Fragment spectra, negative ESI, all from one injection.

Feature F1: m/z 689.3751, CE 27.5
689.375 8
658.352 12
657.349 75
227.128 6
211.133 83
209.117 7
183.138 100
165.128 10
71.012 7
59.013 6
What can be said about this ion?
Likely formula C34H58O14 ([M-H]-, ion C34H57O14-).
Peak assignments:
- m/z 165.128 C11H17O-
- m/z 183.138 C11H19O2-
- m/z 209.117 C12H17O3-
- m/z 211.133 C12H19O3-
- m/z 227.128 C12H19O4-
- m/z 657.349 C33H53O13- (CH4O lost)
- m/z 689.375 precursor

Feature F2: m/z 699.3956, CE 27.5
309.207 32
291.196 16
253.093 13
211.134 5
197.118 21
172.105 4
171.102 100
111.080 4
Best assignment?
Likely formula C36H60O13 ([M-H]-, ion C36H59O13-).
Peak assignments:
- m/z 171.102 C9H15O3-
- m/z 197.118 C11H17O3-
- m/z 211.134 C12H19O3-
- m/z 253.093 C9H17O8-
- m/z 291.196 C18H27O3-
- m/z 309.207 C18H29O4-

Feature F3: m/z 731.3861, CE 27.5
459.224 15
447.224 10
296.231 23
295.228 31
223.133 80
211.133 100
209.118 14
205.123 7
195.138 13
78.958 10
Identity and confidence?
Best ion formula, uncertain: C36H59O15-.
Peak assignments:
- m/z 195.138 C12H19O2-
- m/z 205.123 C13H17O2-
- m/z 209.118 C12H17O3-
- m/z 211.133 C12H19O3-
- m/z 223.133 C13H19O3-
- m/z 295.228 C18H31O3-
- m/z 447.224 C21H35O10-
- m/z 459.224 C22H35O10-

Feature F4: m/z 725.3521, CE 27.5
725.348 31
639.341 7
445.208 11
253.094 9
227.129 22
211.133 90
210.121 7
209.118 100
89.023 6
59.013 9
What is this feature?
Best ion formula, uncertain: C34H58ClO14-.
Peak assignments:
- m/z 209.118 C12H17O3-
- m/z 211.133 C12H19O3-
- m/z 227.129 C12H19O4-
- m/z 253.094 C9H17O8-
- m/z 445.208 C21H33O10-
- m/z 725.348 precursor

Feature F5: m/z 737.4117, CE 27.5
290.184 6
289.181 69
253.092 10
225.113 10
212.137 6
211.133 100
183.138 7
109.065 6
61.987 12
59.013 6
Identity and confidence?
Best ion formula, uncertain: C39H61O13-.
Peak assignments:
- m/z 183.138 C11H19O2-
- m/z 211.133 C12H19O3-
- m/z 225.113 C12H17O4-
- m/z 253.092 C9H17O8-
- m/z 289.181 C18H25O3-

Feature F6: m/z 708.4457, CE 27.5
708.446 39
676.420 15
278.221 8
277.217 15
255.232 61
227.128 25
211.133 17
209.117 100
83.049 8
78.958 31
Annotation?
Tentatively the lipid PE 30:1;O3 (C35H68NO11P, [M-H]-).
Peak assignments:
- m/z 209.117 C12H17O3-
- m/z 211.133 C12H19O3-
- m/z 227.128 C12H19O4-
- m/z 255.232 C16H31O2-
- m/z 277.217 C18H29O2-
- m/z 676.420 C34H63NO10P- (CH4O lost)
- m/z 708.446 precursor

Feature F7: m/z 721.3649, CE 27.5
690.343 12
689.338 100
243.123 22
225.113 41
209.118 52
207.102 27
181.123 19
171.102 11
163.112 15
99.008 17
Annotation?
Likely formula C34H58O16 ([M-H]-, ion C34H57O16-).
Peak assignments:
- m/z 163.112 C11H15O-
- m/z 171.102 C9H15O3-
- m/z 181.123 C11H17O2-
- m/z 207.102 C12H15O3-
- m/z 209.118 C12H17O3-
- m/z 225.113 C12H17O4-
- m/z 243.123 C12H19O5-
- m/z 689.338 C33H53O15- (CH4O lost)

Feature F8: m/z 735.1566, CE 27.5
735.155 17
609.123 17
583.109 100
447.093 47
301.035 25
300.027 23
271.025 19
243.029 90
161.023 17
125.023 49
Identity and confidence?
Best ion formula, uncertain: C36H31O17-.
Peak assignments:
- m/z 243.029 C13H7O5-
- m/z 300.027 C15H8O7-•
- m/z 301.035 C15H9O7-
- m/z 447.093 C21H19O11-
- m/z 583.109 C28H23O14- (C8H8O3 lost)
- m/z 609.123 C30H25O14- (C6H6O3 lost)
- m/z 735.155 precursor

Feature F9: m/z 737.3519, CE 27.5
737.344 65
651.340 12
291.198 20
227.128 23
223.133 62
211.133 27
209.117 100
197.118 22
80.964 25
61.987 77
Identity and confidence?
No confident formula. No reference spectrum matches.

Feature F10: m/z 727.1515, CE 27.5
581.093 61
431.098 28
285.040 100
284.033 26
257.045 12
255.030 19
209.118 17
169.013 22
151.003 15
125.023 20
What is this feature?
Likely formula C34H32O18 ([M-H]-, ion C34H31O18-).
Peak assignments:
- m/z 169.013 C7H5O5-
- m/z 209.118 C12H17O3-
- m/z 257.045 C14H9O5-
- m/z 284.033 C15H8O6-•
- m/z 285.040 C15H9O6-
- m/z 431.098 C21H19O10-
- m/z 581.093 C28H21O14- (C6H10O4 lost)

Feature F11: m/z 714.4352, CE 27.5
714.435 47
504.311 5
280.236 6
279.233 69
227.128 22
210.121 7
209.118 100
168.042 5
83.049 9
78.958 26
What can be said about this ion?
Best ion formula, uncertain: C37H65NO10P-.
Peak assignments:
- m/z 168.042 C4H11NO4P-
- m/z 209.118 C12H17O3-
- m/z 227.128 C12H19O4-
- m/z 279.233 C18H31O2-
- m/z 714.435 precursor

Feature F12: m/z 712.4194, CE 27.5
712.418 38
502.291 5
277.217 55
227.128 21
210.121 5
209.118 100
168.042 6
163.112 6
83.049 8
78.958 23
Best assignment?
Best ion formula, uncertain: C37H63NO10P-.
Peak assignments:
- m/z 163.112 C11H15O-
- m/z 209.118 C12H17O3-
- m/z 227.128 C12H19O4-
- m/z 277.217 C18H29O2-
- m/z 712.418 precursor

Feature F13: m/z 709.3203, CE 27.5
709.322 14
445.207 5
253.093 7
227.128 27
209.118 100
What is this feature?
Tentatively the lipid MGDG 24:4;O4 (C33H54O14, [M+Cl]-).
Peak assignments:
- m/z 209.118 C12H17O3-
- m/z 227.128 C12H19O4-
- m/z 253.093 C9H17O8-
- m/z 445.207 C21H33O10-
- m/z 709.322 precursor

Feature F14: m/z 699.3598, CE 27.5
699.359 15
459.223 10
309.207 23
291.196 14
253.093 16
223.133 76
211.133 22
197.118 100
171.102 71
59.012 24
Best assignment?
No confident formula. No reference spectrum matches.

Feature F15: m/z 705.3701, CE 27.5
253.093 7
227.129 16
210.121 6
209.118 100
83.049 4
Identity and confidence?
Best ion formula, uncertain: C34H57O15-.
Peak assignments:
- m/z 209.118 C12H17O3-
- m/z 227.129 C12H19O4-
- m/z 253.093 C9H17O8-

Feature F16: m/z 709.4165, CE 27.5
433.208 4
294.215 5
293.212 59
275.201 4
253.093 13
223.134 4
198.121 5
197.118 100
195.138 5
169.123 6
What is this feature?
Best ion formula, uncertain: C38H61O12-.
Peak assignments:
- m/z 169.123 C10H17O2-
- m/z 195.138 C12H19O2-
- m/z 197.118 C11H17O3-
- m/z 223.134 C13H19O3-
- m/z 253.093 C9H17O8-
- m/z 275.201 C18H27O2-
- m/z 293.212 C18H29O3-
- m/z 433.208 C20H33O10-

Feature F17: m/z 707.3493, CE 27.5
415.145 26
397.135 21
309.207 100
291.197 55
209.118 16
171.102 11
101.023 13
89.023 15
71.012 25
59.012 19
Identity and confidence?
Best ion formula, uncertain: C33H55O16-.
Peak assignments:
- m/z 171.102 C9H15O3-
- m/z 209.118 C12H17O3-
- m/z 291.197 C18H27O3-
- m/z 309.207 C18H29O4-
- m/z 397.135 C15H25O12-
- m/z 415.145 C15H27O13-

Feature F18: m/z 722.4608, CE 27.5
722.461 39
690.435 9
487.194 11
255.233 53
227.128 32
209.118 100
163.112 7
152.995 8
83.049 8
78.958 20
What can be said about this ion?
Best ion formula, uncertain: C36H69NO11P-.
Peak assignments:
- m/z 152.995 C3H6O5P-
- m/z 163.112 C11H15O-
- m/z 209.118 C12H17O3-
- m/z 227.128 C12H19O4-
- m/z 255.233 C16H31O2-
- m/z 690.435 C35H65NO10P- (CH4O lost)
- m/z 722.461 precursor

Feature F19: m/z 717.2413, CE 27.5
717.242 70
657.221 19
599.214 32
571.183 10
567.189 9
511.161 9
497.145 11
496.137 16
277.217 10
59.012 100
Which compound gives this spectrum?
Losses from the precursor: C2H4O2 to 657.221. Formula candidates: C36H37N4O12- 0.14. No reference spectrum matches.

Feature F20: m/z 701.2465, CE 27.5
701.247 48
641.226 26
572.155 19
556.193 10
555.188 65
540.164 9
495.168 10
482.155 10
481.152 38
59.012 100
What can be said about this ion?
Losses from the precursor: C2H4O2 to 641.226, C6H10O4 to 555.188. Formula candidates: C33H38FN4O12- 0.81. If right, neutral C33H39FN4O12, [M-H]-. Under C33H38FN4O12-: fragment formulas: 641.226 C31H34FN4O10-, 540.164 C23H27FN3O11-. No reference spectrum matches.

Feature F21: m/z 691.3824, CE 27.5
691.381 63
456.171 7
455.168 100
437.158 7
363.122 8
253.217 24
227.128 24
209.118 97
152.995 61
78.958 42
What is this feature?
Best ion formula, uncertain: C34H60O12P-.
Peak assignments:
- m/z 209.118 C12H17O3-
- m/z 227.128 C12H19O4-
- m/z 253.217 C16H29O2-
- m/z 363.122 C15H24O8P-
- m/z 437.158 C18H30O10P-
- m/z 455.168 C18H32O11P-
- m/z 691.381 precursor

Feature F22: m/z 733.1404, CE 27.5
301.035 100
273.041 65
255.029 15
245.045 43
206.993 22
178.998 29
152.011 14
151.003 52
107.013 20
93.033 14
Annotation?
Best ion formula, uncertain: C36H29O17-.
Peak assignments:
- m/z 152.011 C7H4O4-•
- m/z 245.045 C13H9O5-
- m/z 273.041 C14H9O6-
- m/z 301.035 C15H9O7-

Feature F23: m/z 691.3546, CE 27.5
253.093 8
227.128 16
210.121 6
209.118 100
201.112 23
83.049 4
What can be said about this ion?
Best ion formula, uncertain: C33H55O15-.
Peak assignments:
- m/z 201.112 C10H17O4-
- m/z 209.118 C12H17O3-
- m/z 227.128 C12H19O4-
- m/z 253.093 C9H17O8-

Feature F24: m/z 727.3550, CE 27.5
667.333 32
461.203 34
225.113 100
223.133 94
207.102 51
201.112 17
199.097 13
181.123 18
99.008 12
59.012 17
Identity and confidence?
Losses from the precursor: C2H4O2 to 667.333. No confident formula. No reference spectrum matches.

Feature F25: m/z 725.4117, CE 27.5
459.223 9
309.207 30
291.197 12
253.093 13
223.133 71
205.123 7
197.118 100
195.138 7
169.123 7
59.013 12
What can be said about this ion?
Best ion formula, uncertain: C38H61O13-.
Peak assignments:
- m/z 169.123 C10H17O2-
- m/z 195.138 C12H19O2-
- m/z 197.118 C11H17O3-
- m/z 205.123 C13H17O2-
- m/z 223.133 C13H19O3-
- m/z 253.093 C9H17O8-
- m/z 291.197 C18H27O3-
- m/z 309.207 C18H29O4-
- m/z 459.223 C22H35O10-

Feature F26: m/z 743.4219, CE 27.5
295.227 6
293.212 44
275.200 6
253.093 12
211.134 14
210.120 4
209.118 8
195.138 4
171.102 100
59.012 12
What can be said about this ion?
Best ion formula, uncertain: C38H63O14-.
Peak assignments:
- m/z 171.102 C9H15O3-
- m/z 195.138 C12H19O2-
- m/z 209.118 C12H17O3-
- m/z 211.134 C12H19O3-
- m/z 253.093 C9H17O8-
- m/z 293.212 C18H29O3-

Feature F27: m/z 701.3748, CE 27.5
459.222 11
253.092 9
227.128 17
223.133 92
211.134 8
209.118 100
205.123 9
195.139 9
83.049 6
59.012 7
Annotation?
Best ion formula, uncertain: C35H57O14-.
Peak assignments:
- m/z 195.139 C12H19O2-
- m/z 205.123 C13H17O2-
- m/z 209.118 C12H17O3-
- m/z 211.134 C12H19O3-
- m/z 223.133 C13H19O3-
- m/z 227.128 C12H19O4-
- m/z 253.092 C9H17O8-

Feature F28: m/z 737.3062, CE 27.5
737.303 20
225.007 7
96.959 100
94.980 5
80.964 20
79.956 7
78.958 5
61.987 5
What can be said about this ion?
Best ion formula, uncertain: C33H53O16S-.

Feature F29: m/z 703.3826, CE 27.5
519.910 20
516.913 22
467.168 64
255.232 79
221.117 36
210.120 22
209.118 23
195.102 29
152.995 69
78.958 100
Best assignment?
Best ion formula, uncertain: C35H60O12P-.

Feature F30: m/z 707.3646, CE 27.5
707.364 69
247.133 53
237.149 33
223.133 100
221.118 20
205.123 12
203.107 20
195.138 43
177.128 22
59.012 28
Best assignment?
Best ion formula, uncertain: C37H55O13-.
Peak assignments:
- m/z 177.128 C12H17O-
- m/z 195.138 C12H19O2-
- m/z 203.107 C13H15O2-
- m/z 205.123 C13H17O2-
- m/z 221.118 C13H17O3-
- m/z 223.133 C13H19O3-
- m/z 237.149 C14H21O3-
- m/z 247.133 C15H19O3-
- m/z 707.364 precursor

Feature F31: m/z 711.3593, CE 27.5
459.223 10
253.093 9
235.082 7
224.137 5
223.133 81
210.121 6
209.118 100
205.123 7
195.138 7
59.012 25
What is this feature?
Best ion formula, uncertain: C36H55O14-.
Peak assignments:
- m/z 195.138 C12H19O2-
- m/z 205.123 C13H17O2-
- m/z 209.118 C12H17O3-
- m/z 223.133 C13H19O3-
- m/z 235.082 C9H15O7-
- m/z 253.093 C9H17O8-
- m/z 459.223 C22H35O10-

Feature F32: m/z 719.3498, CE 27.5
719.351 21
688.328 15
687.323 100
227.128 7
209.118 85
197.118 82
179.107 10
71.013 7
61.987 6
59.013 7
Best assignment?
Best ion formula, uncertain: C34H55O16-.
Peak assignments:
- m/z 179.107 C11H15O2-
- m/z 197.118 C11H17O3-
- m/z 209.118 C12H17O3-
- m/z 227.128 C12H19O4-
- m/z 687.323 C33H51O15- (CH4O lost)
- m/z 719.351 precursor

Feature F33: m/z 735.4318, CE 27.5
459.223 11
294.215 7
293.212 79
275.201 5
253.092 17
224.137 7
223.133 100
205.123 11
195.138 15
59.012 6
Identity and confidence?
Best ion formula, uncertain: C40H63O12-.
Peak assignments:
- m/z 195.138 C12H19O2-
- m/z 205.123 C13H17O2-
- m/z 223.133 C13H19O3-
- m/z 253.092 C9H17O8-
- m/z 275.201 C18H27O2-
- m/z 293.212 C18H29O3-
- m/z 459.223 C22H35O10-

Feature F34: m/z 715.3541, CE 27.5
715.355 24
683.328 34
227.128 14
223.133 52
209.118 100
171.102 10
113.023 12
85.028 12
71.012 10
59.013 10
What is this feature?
Best ion formula, uncertain: C35H55O15-.
Peak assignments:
- m/z 171.102 C9H15O3-
- m/z 209.118 C12H17O3-
- m/z 223.133 C13H19O3-
- m/z 227.128 C12H19O4-
- m/z 683.328 C34H51O14- (CH4O lost)
- m/z 715.355 precursor

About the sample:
Organism listed for the study: Cheniella glauca
MS platform: Q Exactive
Project: Reference metabolome of Cheniella glauca, several tissues, redundant spectra removed
